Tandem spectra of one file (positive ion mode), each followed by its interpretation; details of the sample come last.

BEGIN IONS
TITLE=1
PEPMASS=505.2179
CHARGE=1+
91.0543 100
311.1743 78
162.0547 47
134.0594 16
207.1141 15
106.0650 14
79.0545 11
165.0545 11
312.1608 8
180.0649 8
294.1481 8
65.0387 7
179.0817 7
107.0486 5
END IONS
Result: Low-mass fragments fit 106.0650 C7H8N+, 91.0543 C7H7+, 79.0545 C6H7+, 65.0387 C5H5+. Retention 443 s.

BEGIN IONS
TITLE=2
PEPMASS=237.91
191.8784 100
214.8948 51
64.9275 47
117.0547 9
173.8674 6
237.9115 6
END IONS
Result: Likely inorganic or metal-containing ion. Retention 445 s.

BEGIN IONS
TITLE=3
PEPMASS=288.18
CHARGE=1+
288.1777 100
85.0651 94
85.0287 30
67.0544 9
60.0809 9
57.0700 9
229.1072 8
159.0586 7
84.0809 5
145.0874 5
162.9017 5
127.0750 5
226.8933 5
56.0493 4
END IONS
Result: Low-mass fragments fit 85.0651 C5H9O+, 85.0287 C4H5O2+, 84.0809 C5H10N+, 67.0544 C5H7+, 60.0809 C3H10N+, 57.0700 C4H9+. Retention 446 s.

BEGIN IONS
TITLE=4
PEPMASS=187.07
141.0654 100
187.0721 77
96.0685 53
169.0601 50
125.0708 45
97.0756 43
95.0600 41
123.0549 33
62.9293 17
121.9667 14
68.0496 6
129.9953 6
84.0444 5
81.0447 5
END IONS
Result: Low-mass fragments fit 141.0654 C6H9N2O2+, 125.0708 C6H9N2O+, 123.0549 C6H7N2O+, 97.0756 C5H9N2+, 95.0600 C5H7N2+, 84.0444 C4H6NO+, 81.0447 C4H5N2+, 68.0496 C4H6N+. Retention 447 s.

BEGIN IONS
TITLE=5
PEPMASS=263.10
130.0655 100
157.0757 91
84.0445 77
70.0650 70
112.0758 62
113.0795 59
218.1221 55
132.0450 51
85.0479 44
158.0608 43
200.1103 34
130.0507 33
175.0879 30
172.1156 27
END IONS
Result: Low-mass fragments fit 112.0758 C6H10NO+, 84.0445 C4H6NO+, 70.0650 C4H8N+. Retention 448 s.

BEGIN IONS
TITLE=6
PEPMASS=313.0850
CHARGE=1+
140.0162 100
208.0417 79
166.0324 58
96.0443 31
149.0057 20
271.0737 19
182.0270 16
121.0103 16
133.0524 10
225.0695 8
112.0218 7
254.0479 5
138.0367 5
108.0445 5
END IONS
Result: Low-mass fragments fit 108.0445 C6H6NO+, 96.0443 C5H6NO+. Retention 448 s.

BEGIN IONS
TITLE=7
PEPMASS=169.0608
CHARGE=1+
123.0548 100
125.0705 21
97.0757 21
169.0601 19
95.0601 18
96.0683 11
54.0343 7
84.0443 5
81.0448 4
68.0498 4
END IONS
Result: Low-mass fragments fit 97.0757 C5H9N2+, 95.0601 C5H7N2+, 54.0343 C3H4N+. Retention 449 s.

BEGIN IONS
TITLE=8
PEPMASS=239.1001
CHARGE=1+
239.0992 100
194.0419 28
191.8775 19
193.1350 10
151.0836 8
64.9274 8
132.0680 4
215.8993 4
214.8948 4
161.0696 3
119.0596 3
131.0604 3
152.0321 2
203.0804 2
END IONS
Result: No confident match or formula. Retention 450 s.

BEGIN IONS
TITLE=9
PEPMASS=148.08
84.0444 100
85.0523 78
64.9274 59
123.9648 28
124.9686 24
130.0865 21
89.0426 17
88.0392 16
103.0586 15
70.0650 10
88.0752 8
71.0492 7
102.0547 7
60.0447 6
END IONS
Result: Low-mass fragments fit 88.0752 C4H10NO+, 71.0492 C4H7O+, 70.0650 C4H8N+, 60.0447 C2H6NO+. Retention 450 s.

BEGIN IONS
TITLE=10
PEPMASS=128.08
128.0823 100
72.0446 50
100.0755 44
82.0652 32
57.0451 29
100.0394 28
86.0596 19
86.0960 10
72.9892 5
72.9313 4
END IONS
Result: Low-mass fragments fit 100.0755 C5H10NO+, 86.0596 C4H8NO+, 82.0652 C5H8N+. Retention 450 s.

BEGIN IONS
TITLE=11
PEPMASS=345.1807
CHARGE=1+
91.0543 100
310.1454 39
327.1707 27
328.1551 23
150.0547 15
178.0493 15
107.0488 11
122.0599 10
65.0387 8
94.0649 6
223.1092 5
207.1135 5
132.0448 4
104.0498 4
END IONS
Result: Low-mass fragments fit 122.0599 C7H8NO+, 107.0488 C7H7O+, 94.0649 C6H8N+, 91.0543 C7H7+, 65.0387 C5H5+. Retention 451 s.

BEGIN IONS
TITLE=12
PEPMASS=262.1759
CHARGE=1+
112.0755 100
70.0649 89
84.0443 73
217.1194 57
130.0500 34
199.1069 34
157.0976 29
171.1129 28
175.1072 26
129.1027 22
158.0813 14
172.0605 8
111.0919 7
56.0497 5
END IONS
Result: Low-mass fragments fit 171.1129 C8H15N2O2+, 158.0813 C7H12NO3+, 157.0976 C7H13N2O2+, 130.0500 C5H8NO3+, 129.1027 C6H13N2O+, 112.0755 C6H10NO+, 111.0919 C6H11N2+, 84.0443 C4H6NO+, 70.0649 C4H8N+, 56.0497 C3H6N+. Retention 451 s.

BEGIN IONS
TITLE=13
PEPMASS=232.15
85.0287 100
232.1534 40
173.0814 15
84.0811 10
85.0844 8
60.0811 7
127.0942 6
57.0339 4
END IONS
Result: Low-mass fragments fit 84.0811 C5H10N+, 60.0811 C3H10N+. Retention 451 s.

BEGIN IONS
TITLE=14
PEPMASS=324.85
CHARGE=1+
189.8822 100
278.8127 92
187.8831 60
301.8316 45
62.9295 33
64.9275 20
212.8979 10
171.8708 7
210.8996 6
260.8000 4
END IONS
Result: Likely inorganic or metal-containing ion. Retention 451 s.

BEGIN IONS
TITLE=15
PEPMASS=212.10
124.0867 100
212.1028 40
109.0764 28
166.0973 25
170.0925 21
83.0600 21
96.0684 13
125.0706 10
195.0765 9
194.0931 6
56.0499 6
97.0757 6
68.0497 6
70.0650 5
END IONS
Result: Low-mass fragments fit 170.0925 C7H12N3O2+, 97.0757 C5H9N2+, 83.0600 C4H7N2+, 70.0650 C4H8N+, 68.0497 C4H6N+, 56.0499 C3H6N+. Retention 452 s.

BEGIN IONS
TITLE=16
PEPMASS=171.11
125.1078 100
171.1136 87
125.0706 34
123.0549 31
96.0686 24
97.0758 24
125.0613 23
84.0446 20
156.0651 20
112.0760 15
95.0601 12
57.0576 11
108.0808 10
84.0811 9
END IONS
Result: Low-mass fragments fit 125.0706 C6H9N2O+, 97.0758 C5H9N2+, 95.0601 C5H7N2+. Retention 453 s.

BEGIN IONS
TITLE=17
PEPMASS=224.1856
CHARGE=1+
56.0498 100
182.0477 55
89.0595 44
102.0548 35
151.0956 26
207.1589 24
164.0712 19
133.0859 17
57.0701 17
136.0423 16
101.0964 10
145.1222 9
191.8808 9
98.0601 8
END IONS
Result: Unknown. Retention 454 s.

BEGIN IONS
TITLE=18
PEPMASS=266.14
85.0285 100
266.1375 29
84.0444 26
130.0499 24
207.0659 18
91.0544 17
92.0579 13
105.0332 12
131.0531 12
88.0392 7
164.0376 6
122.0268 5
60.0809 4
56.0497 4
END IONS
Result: Low-mass fragments fit 130.0499 C5H8NO3+, 91.0544 C7H7+, 88.0392 C3H6NO2+, 85.0285 C4H5O2+, 84.0444 C4H6NO+. Retention 454 s.

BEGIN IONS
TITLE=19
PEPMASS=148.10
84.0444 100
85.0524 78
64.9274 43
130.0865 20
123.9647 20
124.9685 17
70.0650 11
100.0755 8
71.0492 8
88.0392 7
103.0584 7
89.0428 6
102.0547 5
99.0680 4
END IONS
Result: Not annotated. Retention 455 s.

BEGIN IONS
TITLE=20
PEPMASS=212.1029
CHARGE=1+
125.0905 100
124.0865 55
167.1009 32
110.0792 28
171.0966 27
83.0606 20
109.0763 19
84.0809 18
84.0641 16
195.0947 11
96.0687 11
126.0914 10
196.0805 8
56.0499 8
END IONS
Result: Low-mass fragments fit 124.0865 C6H10N3+, 109.0763 C6H9N2+, 84.0809 C5H10N+, 83.0606 C4H7N2+, 56.0499 C3H6N+. Retention 456 s.

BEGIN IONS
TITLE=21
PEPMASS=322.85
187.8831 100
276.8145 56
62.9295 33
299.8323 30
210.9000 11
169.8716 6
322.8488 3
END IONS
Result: Likely inorganic or metal-containing ion. Retention 456 s.

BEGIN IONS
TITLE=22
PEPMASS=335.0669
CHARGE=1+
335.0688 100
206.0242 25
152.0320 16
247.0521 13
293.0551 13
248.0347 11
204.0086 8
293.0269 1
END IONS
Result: Unassigned. Retention 457 s.

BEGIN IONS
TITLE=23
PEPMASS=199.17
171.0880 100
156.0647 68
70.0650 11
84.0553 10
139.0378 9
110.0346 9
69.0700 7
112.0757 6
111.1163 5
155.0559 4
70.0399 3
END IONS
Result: Low-mass fragments fit 69.0700 C5H9+. Retention 457 s.

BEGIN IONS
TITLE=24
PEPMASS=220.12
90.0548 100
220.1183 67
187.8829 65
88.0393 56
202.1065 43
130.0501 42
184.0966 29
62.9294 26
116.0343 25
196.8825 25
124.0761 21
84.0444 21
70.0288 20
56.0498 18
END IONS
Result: Low-mass fragments fit 130.0501 C5H8NO3+, 116.0343 C4H6NO3+, 84.0444 C4H6NO+, 70.0288 C3H4NO+, 56.0498 C3H6N+. Retention 460 s.

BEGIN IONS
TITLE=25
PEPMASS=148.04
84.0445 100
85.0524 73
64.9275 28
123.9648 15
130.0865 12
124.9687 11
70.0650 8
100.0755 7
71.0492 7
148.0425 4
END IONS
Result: Low-mass fragments fit 84.0445 C4H6NO+, 71.0492 C4H7O+, 70.0650 C4H8N+. Retention 460 s.

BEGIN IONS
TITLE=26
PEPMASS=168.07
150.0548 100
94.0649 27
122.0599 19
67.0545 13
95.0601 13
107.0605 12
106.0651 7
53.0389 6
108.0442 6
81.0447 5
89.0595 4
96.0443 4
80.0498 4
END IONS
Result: Low-mass fragments fit 107.0605 C6H7N2+, 106.0651 C7H8N+, 95.0601 C5H7N2+, 94.0649 C6H8N+. Retention 460 s.

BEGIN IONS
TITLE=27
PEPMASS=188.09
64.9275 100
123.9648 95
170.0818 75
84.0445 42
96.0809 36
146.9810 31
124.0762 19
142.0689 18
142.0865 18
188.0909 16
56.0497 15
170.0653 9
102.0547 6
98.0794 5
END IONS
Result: Low-mass fragments fit 102.0547 C4H8NO2+, 96.0809 C6H10N+, 84.0445 C4H6NO+, 56.0497 C3H6N+. Retention 461 s.

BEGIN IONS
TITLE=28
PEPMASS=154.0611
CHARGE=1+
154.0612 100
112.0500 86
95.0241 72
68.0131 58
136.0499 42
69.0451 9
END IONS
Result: Low-mass fragments fit 95.0241 C4H3N2O+, 69.0451 C3H5N2+, 68.0131 C3H2NO+. Retention 462 s.

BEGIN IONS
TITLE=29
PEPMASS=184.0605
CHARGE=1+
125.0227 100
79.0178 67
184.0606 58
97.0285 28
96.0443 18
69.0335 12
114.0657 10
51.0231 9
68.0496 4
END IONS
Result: Low-mass fragments fit 97.0285 C5H5O2+, 96.0443 C5H6NO+, 79.0178 C5H3O+, 69.0335 C4H5O+, 51.0231 C4H3+. Retention 462 s.

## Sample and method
Organism or sample type: Homo sapiens
Mass spectrometer: Q Exactive
Study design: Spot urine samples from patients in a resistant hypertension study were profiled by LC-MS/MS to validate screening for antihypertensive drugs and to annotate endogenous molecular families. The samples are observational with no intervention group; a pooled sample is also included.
Sample metadata: smoking: NonSmoker; method: pHILIC, Q Exactive, positive mode MS/MS; material: urine; clinical group: resistant hypertension patients; extract: chloroform/methanol/water (1:3:1)
Dataset: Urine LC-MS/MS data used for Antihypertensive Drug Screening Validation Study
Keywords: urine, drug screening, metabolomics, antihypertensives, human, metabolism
